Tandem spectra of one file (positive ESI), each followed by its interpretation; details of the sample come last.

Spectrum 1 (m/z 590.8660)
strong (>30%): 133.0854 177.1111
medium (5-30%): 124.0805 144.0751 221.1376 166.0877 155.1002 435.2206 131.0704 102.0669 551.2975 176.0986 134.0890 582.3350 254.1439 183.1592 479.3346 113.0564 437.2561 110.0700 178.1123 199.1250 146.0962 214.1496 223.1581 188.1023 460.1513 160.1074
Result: By mass alone: 146.0962 C10H12N+, 144.0751 C5H10N3O2+. Formula: undetermined. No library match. Elutes at 301 s.

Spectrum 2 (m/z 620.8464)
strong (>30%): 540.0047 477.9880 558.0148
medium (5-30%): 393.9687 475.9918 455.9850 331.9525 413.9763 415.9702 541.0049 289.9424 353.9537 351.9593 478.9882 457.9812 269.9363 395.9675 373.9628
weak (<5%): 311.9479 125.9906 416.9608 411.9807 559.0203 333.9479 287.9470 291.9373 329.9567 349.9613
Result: Reads as inorganic or metal-containing ion. Elutes at 202 s.

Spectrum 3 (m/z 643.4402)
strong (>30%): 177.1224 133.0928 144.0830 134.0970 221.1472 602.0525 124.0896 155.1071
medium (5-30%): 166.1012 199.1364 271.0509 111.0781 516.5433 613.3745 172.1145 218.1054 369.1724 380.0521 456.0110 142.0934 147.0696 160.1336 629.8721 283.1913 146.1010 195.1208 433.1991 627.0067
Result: By mass alone: 160.1336 C8H18NO2+, 155.1071 C9H15O2+. Formula: undetermined. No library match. Elutes at 308 s.

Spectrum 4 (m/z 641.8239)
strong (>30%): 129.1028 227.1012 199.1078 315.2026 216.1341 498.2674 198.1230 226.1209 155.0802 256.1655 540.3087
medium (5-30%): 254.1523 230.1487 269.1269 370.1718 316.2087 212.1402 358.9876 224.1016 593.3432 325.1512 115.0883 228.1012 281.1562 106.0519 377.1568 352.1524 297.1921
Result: By mass alone: 129.1028 C6H13N2O+. Formula: undetermined. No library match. Elutes at 215 s.

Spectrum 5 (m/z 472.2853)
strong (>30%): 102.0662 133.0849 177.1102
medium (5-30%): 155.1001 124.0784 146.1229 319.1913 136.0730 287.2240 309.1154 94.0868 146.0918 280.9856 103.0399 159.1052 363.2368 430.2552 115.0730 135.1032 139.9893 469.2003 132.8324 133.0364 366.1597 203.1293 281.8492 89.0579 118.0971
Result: By mass alone: 118.0971 C4H12N3O+. Formula: undetermined. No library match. Elutes at 281 s.

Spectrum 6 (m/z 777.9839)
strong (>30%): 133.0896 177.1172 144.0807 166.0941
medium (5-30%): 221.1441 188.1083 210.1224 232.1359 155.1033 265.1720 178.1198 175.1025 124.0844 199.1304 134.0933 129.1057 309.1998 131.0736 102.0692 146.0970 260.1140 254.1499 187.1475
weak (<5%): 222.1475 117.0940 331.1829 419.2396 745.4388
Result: By mass alone: 146.0970 C10H12N+, 144.0807 C10H10N+. Formula: undetermined. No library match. Elutes at 321 s.

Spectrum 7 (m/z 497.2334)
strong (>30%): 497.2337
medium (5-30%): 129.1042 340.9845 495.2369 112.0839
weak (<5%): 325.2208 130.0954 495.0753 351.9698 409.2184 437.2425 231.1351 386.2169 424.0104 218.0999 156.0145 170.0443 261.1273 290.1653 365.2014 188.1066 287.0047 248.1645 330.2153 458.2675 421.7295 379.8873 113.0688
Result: Best ion formula, uncertain: C20H42KO11+. This ion alone may not settle the call. Elutes at 208 s.

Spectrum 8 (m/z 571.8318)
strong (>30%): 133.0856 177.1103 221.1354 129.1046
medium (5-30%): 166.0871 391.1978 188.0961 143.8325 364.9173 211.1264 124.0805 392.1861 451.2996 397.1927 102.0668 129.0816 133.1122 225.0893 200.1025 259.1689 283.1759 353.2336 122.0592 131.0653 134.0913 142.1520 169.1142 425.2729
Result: Formula: undetermined. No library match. Elutes at 298 s.

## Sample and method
Species: Homo sapiens
MS platform: maXis
Preparation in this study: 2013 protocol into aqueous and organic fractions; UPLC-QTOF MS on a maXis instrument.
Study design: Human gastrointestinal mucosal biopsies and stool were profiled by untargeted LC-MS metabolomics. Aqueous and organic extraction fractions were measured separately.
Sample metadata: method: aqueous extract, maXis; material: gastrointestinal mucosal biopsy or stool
Data set: Human dataset
MassIVE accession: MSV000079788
